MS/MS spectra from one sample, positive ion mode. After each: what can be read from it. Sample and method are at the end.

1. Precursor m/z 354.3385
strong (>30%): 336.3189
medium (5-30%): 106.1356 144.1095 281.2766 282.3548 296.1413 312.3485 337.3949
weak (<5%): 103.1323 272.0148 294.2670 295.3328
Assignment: Ion formula probably C22H44NO2+. Much of the strong signal is not assigned to this ion. Elutes at 29.8 min.

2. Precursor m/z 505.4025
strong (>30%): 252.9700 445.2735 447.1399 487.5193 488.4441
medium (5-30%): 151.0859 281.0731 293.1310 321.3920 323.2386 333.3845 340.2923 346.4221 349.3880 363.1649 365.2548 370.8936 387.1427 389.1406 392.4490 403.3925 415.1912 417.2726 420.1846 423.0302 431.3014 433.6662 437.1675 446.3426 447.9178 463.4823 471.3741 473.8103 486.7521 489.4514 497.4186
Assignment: Ion formula probably C30H53N2O4+. This scan alone may not settle the call. Much of the strong signal is not assigned to this ion. Elutes at 29.8 min.

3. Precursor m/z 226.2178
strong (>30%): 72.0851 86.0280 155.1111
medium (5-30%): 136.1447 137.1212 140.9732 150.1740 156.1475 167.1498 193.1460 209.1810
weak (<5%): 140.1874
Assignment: Ion formula probably C14H28NO+. This scan alone may not settle the call. Much of the strong signal is not assigned to this ion. Elutes at 29.9 min.

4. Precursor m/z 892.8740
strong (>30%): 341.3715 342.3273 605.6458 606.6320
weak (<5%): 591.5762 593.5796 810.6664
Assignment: Ion formula probably C57H114NO5+. Elutes at 29.9 min.

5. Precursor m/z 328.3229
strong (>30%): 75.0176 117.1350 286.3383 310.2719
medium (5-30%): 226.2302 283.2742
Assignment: Ion formula probably C20H42NO2+. Much of the strong signal is not assigned to this ion. Elutes at 30.0 min.

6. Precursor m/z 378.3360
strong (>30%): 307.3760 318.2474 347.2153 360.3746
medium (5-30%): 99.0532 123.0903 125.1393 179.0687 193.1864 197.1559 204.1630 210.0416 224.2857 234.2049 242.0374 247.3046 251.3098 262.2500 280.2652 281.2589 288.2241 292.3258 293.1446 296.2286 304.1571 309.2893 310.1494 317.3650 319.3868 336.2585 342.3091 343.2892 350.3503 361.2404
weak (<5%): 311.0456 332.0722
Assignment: The ion is C22H45NNaO2+. Another ion of the same compound would help confirm this. Much of the strong signal is not assigned to this ion. Elutes at 30.0 min.

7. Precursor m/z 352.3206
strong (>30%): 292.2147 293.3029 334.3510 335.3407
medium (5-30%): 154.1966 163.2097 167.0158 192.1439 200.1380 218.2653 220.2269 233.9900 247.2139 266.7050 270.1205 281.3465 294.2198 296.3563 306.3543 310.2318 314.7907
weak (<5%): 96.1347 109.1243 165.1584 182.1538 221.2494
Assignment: Ion formula probably C20H43NNaO2+. Another ion of the same compound would help confirm this. Much of the strong signal is not assigned to this ion. Elutes at 30.1 min.

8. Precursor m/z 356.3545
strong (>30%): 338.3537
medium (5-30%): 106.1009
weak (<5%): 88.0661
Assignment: Ion formula probably C22H46NO2+. Much of the strong signal is not assigned to this ion. Elutes at 30.2 min.

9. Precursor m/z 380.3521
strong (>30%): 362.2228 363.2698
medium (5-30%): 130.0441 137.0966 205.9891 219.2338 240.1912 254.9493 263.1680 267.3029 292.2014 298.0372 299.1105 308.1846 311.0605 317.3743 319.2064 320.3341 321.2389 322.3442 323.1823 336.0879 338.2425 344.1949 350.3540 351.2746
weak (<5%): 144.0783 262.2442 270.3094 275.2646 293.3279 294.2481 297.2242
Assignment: Ion formula probably C22H47NNaO2+. Another ion of the same compound would help confirm this. Much of the strong signal is not assigned to this ion. Elutes at 30.2 min.

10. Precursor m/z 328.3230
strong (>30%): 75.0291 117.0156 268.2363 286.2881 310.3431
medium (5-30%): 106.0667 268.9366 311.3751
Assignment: Ion formula probably C20H42NO2+. Much of the strong signal is not assigned to this ion. Elutes at 30.3 min.

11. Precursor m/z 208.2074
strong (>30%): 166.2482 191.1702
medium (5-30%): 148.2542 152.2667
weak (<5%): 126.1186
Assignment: Ion formula probably C14H26N+. This scan alone may not settle the call. Much of the strong signal is not assigned to this ion. Elutes at 30.3 min.

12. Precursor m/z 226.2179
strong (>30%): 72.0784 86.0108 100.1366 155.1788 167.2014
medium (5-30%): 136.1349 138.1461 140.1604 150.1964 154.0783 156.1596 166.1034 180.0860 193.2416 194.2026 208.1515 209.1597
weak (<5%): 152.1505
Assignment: Ion formula probably C14H28NO+. This scan alone may not settle the call. Much of the strong signal is not assigned to this ion. Elutes at 30.4 min.

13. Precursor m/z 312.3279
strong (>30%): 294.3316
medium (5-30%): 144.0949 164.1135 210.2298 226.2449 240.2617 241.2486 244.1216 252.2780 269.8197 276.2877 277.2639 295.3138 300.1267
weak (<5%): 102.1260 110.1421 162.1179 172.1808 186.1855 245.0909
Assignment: The ion is C20H42NO+. This scan alone may not settle the call. Much of the strong signal is not assigned to this ion. Elutes at 30.4 min.

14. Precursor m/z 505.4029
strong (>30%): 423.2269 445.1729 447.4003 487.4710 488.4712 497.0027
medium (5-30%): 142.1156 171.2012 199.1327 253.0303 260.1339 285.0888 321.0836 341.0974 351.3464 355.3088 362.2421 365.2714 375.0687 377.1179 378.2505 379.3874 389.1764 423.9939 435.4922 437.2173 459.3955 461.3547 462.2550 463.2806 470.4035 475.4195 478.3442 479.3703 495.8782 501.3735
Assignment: Ion formula probably C30H53N2O4+. This scan alone may not settle the call. Much of the strong signal is not assigned to this ion. Elutes at 30.5 min.

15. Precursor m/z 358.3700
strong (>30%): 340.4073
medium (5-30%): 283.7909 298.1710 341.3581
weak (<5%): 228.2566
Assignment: Ion formula probably C22H48NO2+. Elutes at 30.6 min.

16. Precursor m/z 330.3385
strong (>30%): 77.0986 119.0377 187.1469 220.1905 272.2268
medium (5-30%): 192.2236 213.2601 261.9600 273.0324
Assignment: Likely formula C20H40O2 ([M+NH4]+, ion C20H44NO2+). Much of the strong signal is not assigned to this ion. Elutes at 30.7 min.

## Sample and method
Source: Homo sapiens
Mass spectrometer: LTQ Orbitrap Velos
Study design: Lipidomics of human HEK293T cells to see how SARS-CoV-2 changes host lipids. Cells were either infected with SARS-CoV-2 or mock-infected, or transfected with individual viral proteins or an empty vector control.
Strain: HEK293T
Material: cells
Treatment: viral protein orf7a plasmid
Time: 48 h
Project: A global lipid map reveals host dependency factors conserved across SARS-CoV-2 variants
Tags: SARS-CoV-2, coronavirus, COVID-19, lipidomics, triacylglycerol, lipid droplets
